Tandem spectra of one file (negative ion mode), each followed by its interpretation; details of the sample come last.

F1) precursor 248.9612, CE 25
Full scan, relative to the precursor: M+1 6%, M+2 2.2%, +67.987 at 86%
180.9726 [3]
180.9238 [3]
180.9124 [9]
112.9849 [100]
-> Ion formula probably C10H2O6P-. Possibly formed in the source. Some main peaks are unassigned, so the spectrum may be mixed. RT = 7.4 min

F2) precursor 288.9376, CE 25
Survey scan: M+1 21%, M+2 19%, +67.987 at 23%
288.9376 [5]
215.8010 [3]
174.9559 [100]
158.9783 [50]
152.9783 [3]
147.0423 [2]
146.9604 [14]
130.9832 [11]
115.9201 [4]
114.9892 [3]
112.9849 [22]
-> Reads as inorganic or metal-containing ion. Estimated probability 0.80. RT = 7.3 min

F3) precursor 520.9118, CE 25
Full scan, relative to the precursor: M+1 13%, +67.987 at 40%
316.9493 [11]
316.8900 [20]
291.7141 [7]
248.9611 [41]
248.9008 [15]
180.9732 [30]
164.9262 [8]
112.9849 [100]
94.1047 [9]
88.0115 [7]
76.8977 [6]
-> Reads as inorganic or metal-containing ion. Estimated probability 0.80. RT = 7.4 min

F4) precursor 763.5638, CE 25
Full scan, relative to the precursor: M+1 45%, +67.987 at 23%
703.5421 [100] [C38H76N2O7P- (loss of C2H4O2)]
168.0427 [14] [C4H11NO4P-]
111.1167 [2]
106.9609 [2]
91.9811 [2]
78.9582 [6]
-> Ion C40H80N2O9P-, likely [M+HCOO]- of C39H79N2O7P; structure open. Estimated probability 0.90. RT = 7.4 min

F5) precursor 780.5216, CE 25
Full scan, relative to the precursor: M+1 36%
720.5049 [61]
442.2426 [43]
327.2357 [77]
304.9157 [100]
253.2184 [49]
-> Ion formula probably C43H75NO9P-. RT = 7.4 min

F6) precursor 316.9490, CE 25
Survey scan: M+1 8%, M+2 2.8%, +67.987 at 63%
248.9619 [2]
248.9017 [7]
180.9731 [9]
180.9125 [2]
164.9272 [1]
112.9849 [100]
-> Reads as inorganic or metal-containing ion. Estimated probability 0.80. RT = 7.4 min

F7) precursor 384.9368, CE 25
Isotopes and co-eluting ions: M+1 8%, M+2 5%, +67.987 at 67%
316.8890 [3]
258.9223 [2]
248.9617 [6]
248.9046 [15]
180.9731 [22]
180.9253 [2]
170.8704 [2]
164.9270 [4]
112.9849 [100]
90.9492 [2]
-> Reads as inorganic or metal-containing ion. Estimated probability 0.80. RT = 7.3 min

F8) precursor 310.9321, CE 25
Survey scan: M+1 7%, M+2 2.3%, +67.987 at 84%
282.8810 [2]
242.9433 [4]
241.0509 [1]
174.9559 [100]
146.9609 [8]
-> Reads as inorganic or metal-containing ion. Estimated probability 0.80. RT = 7.3 min

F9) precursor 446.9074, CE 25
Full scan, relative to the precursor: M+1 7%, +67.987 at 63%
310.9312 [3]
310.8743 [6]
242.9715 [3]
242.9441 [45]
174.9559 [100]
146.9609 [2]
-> Reads as inorganic or metal-containing ion. Estimated probability 0.80. RT = 7.3 min

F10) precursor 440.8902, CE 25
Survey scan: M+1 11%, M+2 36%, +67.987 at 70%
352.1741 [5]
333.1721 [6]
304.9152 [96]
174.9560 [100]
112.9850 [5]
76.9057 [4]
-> Reads as inorganic or metal-containing ion. Estimated probability 0.80. RT = 7.4 min

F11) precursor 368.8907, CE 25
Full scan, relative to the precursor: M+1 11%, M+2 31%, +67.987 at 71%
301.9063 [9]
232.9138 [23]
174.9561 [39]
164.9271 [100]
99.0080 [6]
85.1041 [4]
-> Reads as inorganic or metal-containing ion. Estimated probability 0.80. RT = 7.4 min

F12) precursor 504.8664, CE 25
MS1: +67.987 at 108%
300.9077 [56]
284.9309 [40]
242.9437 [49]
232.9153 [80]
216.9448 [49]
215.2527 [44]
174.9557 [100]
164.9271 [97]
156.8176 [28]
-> Reads as inorganic or metal-containing ion. Estimated probability 0.80. RT = 7.4 min

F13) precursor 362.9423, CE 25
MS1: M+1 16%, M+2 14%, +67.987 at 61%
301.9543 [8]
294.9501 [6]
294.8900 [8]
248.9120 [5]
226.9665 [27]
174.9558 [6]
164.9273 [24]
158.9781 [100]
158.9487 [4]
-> Reads as inorganic or metal-containing ion. Estimated probability 0.80. RT = 7.4 min

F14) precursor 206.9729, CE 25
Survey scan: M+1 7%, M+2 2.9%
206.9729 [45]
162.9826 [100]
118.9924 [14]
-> Reads as inorganic or metal-containing ion. This scan alone may not settle the call. Estimated probability 0.78. RT = 7.4 min

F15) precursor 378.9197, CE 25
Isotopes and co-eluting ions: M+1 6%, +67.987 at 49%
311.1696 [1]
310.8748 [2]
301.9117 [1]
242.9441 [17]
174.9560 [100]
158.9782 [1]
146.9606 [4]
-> Reads as inorganic or metal-containing ion. Estimated probability 0.80. RT = 7.3 min

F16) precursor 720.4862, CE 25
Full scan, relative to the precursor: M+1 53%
327.2346 [34] [C22H31O2-]
311.2014 [23]
281.7552 [19]
253.2195 [40]
227.2026 [32] [C14H27O2-]
225.1861 [100] [C14H25O2-]
102.8827 [18]
-> Tentatively the lipid PC 28:1 (C36H70NO8P, [M+HCOO]-). Estimated probability 0.57. RT = 7.3 min

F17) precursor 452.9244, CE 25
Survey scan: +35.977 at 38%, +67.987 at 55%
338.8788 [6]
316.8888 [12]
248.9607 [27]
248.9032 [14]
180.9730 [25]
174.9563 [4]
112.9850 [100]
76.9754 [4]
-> Reads as inorganic or metal-containing ion. Estimated probability 0.80. RT = 7.4 min

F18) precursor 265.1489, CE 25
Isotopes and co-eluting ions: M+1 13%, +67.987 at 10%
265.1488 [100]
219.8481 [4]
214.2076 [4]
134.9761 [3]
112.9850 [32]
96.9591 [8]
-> Ion formula probably C12H25O4S-. RT = 7.4 min

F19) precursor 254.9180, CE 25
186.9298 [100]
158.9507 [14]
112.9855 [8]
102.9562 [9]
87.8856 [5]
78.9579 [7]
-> Reads as inorganic or metal-containing ion. Estimated probability 0.80. The spectrum may be mixed. RT = 7.3 min

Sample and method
Organism: Homo sapiens
MS platform: ABI Sciex 6600 TripleTOF
Sample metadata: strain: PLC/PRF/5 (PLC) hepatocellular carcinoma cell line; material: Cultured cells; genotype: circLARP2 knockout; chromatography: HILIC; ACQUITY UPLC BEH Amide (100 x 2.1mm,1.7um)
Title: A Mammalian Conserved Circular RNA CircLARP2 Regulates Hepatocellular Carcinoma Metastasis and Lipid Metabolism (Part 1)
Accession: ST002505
